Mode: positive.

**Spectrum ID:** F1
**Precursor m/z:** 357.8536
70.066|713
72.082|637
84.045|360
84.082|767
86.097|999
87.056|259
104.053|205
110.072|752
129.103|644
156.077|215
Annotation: By mass alone: 156.077 C6H10N3O2+, 110.072 C5H8N3+, 87.056 C3H7N2O+, 86.097 C5H12N+, 84.082 C5H10N+, 84.045 C4H6NO+, 72.082 C4H10N+, 70.066 C4H8N+. tR 7.0 min.

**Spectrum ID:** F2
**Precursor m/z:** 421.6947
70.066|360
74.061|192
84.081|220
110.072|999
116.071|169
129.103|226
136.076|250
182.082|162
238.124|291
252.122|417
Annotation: By mass alone: 116.071 C5H10NO2+, 110.072 C5H8N3+, 84.081 C5H10N+, 74.061 C3H8NO+, 70.066 C4H8N+. tR 7.0 min.

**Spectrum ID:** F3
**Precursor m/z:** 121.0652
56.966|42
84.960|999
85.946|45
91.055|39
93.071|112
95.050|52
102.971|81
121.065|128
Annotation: The ion is C8H9O+. Another ion of the same compound would help confirm this. Much of the strong signal is not assigned to this ion. tR 5.2 min.

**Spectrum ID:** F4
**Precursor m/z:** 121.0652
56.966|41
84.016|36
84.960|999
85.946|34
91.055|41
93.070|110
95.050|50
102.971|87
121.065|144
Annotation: The ion is C8H9O+. Another ion of the same compound would help confirm this. Much of the strong signal is not assigned to this ion. tR 5.7 min.

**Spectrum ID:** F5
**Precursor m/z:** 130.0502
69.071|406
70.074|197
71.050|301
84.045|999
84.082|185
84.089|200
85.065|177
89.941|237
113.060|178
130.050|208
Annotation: The ion is C5H8NO3+. tR 5.9 min.

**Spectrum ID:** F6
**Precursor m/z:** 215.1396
69.071|37
70.066|64 <C4H8N+ loss of C6H11NO3>
72.082|397 <C4H10N+ loss of C6H9NO3>
95.086|37
109.102|88 <C8H13+ loss of C2H6N2O3>
111.045|40 <C6H7O2+ loss of C4H12N2O>
116.071|999 <C5H10NO2+ loss of C5H9NO>
127.112|181 <C8H15O+ loss of C2H4N2O2>
180.069|241
215.141|112 <C10H19N2O3+ (precursor)>
Annotation: [M+H]+ of C10H18N2O3; probably Valylproline, CC(C)C(N)C(=O)N1CCCC1C(=O)O or a near isomer. Class: Carboxylic acids and derivatives. (p = 0.73). tR 6.5 min.
Ranked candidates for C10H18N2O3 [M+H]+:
  Valylproline, CC(C)C(N)C(=O)N1CCCC1C(=O)O, p=73%
  not listed, p=27%

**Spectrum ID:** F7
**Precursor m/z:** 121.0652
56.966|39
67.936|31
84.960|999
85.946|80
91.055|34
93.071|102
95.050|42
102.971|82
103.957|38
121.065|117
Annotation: The ion is C8H9O+. Another ion of the same compound would help confirm this. Much of the strong signal is not assigned to this ion. tR 3.1 min.

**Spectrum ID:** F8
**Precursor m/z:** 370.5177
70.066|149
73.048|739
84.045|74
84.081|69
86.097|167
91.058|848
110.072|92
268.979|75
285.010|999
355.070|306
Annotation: By mass alone: 110.072 C5H8N3+, 86.097 C5H12N+, 84.081 C5H10N+, 84.045 C4H6NO+, 70.066 C4H8N+. tR 6.9 min.

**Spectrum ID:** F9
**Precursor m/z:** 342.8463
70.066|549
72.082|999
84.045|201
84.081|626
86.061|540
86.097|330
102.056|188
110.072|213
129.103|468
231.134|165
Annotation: By mass alone: 110.072 C5H8N3+, 102.056 C4H8NO2+, 86.097 C5H12N+, 86.061 C4H8NO+, 84.081 C5H10N+, 84.045 C4H6NO+, 72.082 C4H10N+, 70.066 C4H8N+. tR 7.0 min.

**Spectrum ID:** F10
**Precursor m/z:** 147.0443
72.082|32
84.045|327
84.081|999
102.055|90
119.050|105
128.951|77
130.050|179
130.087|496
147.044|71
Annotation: Neutral losses: CO to 119.050. By mass alone: 84.081 C5H10N+, 84.045 C4H6NO+. tR 3.2 min.

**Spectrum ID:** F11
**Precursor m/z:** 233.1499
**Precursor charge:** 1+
74.061|999 <C3H8NO+ loss of C7H13NO3>
86.097|266 <C5H12N+ loss of C5H9NO4>
132.102|400 <C6H14NO2+ loss of C4H7NO2>
187.145|311 <C9H19N2O2+ loss of CH2O2>
194.941|150
205.988|123
212.952|105
215.912|203
217.107|106
233.150|108 <C10H21N2O4+ (precursor)>
Annotation: Ion C10H21N2O4+, likely [M+H]+ of C10H20N2O4; structure open. Class: Carboxylic acids and derivatives. (p = 0.82). tR 5.9 min.
Ranked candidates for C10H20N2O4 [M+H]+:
  Threonylleucine, CC(C)CC(NC(=O)C(N)C(C)O)C(=O)O, p=9%
  2-[(3-amino-2-hydroxybutanoyl)amino]-4-methylpentanoic acid, CC(C)CC(NC(=O)C(O)C(C)N)C(=O)O, p=6%
  not listed, p=85%

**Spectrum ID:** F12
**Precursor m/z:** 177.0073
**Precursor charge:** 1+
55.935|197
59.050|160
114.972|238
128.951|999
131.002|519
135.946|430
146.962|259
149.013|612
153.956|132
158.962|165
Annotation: Reads as inorganic or metal-containing ion. (p = 0.80). tR 4.8 min.

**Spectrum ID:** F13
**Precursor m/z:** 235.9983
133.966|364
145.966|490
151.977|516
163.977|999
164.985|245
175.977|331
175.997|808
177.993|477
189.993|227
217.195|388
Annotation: Reads as inorganic or metal-containing ion. (p = 0.80). tR 5.9 min.

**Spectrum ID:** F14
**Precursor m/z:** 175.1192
60.057|420
70.066|586 <C4H8N+ loss of C2H7N3O2>
111.045|183
113.071|205 <C5H9N2O+ loss of CH6N2O>
116.071|526 <C5H10NO2+ from *CCCC(N)C(=O)O>
126.956|233
130.098|172 <C5H12N3O+ loss of CH3NO>
158.093|207 <C6H12N3O2+ loss of NH3>
159.077|605
175.121|999 <C6H15N4O2+ (precursor)>
Annotation: Likely Arginine, NC(N)=NCCCC(N)C(=O)O (C6H14N4O2, [M+H]+). Class: Carboxylic acids and derivatives. (p = 0.83). tR 4.4 min.
Ranked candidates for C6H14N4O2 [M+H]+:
  Arginine, NC(N)=NCCCC(N)C(=O)O, p=83%
  not listed, p=17%

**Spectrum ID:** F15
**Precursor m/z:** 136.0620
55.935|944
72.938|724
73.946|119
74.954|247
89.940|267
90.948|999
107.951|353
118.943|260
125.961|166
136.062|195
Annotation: Tentative composition C5H6N5+. Much of the strong signal is not assigned to this ion. tR 5.8 min.

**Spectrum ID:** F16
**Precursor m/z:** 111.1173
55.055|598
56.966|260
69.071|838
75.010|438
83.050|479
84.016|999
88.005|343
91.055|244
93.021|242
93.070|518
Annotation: Tentative composition C8H15+. tR 3.5 min.

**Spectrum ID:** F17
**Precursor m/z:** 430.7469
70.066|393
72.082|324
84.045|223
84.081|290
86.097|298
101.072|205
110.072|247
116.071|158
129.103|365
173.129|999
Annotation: By mass alone: 116.071 C5H10NO2+, 110.072 C5H8N3+, 101.072 C4H9N2O+, 86.097 C5H12N+, 84.081 C5H10N+, 84.045 C4H6NO+, 72.082 C4H10N+, 70.066 C4H8N+. tR 7.1 min.

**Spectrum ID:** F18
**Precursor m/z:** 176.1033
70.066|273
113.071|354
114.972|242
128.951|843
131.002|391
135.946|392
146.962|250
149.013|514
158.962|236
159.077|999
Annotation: [M+H]+ of C6H13N3O3; best candidate, uncertain: Citrulline, NC(=O)NCCCC(N)C(=O)O. Much of the strong signal is not assigned to this ion. tR 4.4 min.

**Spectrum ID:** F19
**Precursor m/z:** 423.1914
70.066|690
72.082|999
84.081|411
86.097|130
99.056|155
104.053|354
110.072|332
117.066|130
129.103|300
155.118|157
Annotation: By mass alone: 117.066 C4H9N2O2+, 110.072 C5H8N3+, 99.056 C4H7N2O+, 86.097 C5H12N+, 84.081 C5H10N+, 72.082 C4H10N+, 70.066 C4H8N+. tR 6.9 min.

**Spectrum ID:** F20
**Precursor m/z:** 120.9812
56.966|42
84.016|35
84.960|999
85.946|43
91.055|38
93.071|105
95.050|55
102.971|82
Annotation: Likely calcium adduct ion: CaCH5O4+. (p = 0.77). tR 4.9 min.

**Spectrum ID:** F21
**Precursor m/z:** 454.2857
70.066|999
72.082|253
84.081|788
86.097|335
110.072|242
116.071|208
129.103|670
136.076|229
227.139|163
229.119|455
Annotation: By mass alone: 116.071 C5H10NO2+, 110.072 C5H8N3+, 86.097 C5H12N+, 84.081 C5H10N+, 72.082 C4H10N+, 70.066 C4H8N+. tR 7.1 min.

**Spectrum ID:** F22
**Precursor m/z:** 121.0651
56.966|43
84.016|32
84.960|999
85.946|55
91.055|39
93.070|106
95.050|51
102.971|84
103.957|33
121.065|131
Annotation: The ion is C8H9O+. Another ion of the same compound would help confirm this. Much of the strong signal is not assigned to this ion. tR 4.4 min.

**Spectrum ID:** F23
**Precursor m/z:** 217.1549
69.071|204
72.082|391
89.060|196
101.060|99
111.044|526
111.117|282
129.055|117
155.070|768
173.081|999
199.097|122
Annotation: The ion is C10H21N2O3+. A better scan would help confirm this. tR 4.4 min.

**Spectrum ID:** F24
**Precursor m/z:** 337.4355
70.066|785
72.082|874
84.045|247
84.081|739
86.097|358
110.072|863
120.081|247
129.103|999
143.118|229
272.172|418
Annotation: By mass alone: 120.081 C8H10N+, 110.072 C5H8N3+, 86.097 C5H12N+, 84.081 C5H10N+, 84.045 C4H6NO+, 72.082 C4H10N+, 70.066 C4H8N+. tR 7.1 min.

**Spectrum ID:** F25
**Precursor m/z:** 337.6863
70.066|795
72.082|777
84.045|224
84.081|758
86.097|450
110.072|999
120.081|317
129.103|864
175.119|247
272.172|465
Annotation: By mass alone: 120.081 C8H10N+, 110.072 C5H8N3+, 86.097 C5H12N+, 84.081 C5H10N+, 84.045 C4H6NO+, 72.082 C4H10N+, 70.066 C4H8N+. tR 7.1 min.

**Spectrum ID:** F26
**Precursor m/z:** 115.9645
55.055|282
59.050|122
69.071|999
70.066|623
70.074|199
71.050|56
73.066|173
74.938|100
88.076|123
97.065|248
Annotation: Unknown. tR 3.9 min.

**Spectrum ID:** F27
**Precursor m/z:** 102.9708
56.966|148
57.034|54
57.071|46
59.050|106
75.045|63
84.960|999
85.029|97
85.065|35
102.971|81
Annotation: Neutral losses: H2O to 84.960, CH2O2 to 56.966. tR 5.4 min.

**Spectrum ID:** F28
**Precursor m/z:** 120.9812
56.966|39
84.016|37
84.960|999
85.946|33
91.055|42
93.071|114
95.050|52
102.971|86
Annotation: Likely calcium adduct ion: CaCH5O4+. (p = 0.77). tR 5.5 min.

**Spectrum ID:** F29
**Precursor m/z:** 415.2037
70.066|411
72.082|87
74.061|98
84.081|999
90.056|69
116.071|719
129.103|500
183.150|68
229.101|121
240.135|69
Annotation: Ranked ion formulas (unconfirmed): C14H31N4O10+ (80% of fragment height). By mass alone: 116.071 C5H10NO2+, 90.056 C3H8NO2+, 84.081 C5H10N+, 74.061 C3H8NO+, 72.082 C4H10N+, 70.066 C4H8N+. tR 7.0 min.

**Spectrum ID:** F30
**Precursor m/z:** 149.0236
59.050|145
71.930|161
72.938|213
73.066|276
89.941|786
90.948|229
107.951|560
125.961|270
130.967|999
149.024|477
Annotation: Reads as inorganic or metal-containing ion. A better scan would help confirm this. (p = 0.78). tR 6.0 min.

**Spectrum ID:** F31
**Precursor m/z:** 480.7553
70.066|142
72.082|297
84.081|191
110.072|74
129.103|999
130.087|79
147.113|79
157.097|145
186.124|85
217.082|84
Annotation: By mass alone: 147.113 C6H15N2O2+, 110.072 C5H8N3+, 84.081 C5H10N+, 72.082 C4H10N+, 70.066 C4H8N+. tR 7.0 min.

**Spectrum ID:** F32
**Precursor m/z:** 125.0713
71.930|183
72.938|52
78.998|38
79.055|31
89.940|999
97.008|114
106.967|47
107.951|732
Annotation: Tentative composition C6H9N2O+. The call may need more than this one scan. Much of the strong signal is not assigned to this ion. tR 3.0 min.

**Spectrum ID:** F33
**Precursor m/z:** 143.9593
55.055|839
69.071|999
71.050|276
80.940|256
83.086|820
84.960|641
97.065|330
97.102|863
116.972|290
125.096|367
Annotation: Unknown. tR 4.6 min.

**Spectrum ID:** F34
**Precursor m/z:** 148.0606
84.045|999 <C4H6NO+ loss of CH2O2 + H2O>
84.081|239
85.085|65
89.941|154
102.055|358 <C4H8NO2+ loss of CH2O2>
107.951|108
130.050|354 <C5H8NO3+ loss of H2O>
130.087|103
130.967|210
148.061|97 <C5H10NO4+ (precursor)>
Annotation: Likely glutamic acid, NC(CCC(=O)O)C(=O)O (C5H9NO4, [M+H]+). Class: Carboxylic acids and derivatives. (p = 0.90). tR 3.2 min.
Ranked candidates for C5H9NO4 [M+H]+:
  glutamic acid, NC(CCC(=O)O)C(=O)O, p=90%
  not listed, p=10%

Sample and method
Organism or sample type: Mus musculus
Instrument: Q-Exactive
Study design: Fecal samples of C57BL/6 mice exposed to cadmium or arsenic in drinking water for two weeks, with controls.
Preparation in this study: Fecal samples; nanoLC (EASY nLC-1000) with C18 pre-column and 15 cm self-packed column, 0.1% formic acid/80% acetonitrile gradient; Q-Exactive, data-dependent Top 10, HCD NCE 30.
Sample: strain: C57BL/6; medium: drinking water; method: nanoLC Q-Exactive positive DDA; time: 2 weeks exposure; material: feces
Dataset: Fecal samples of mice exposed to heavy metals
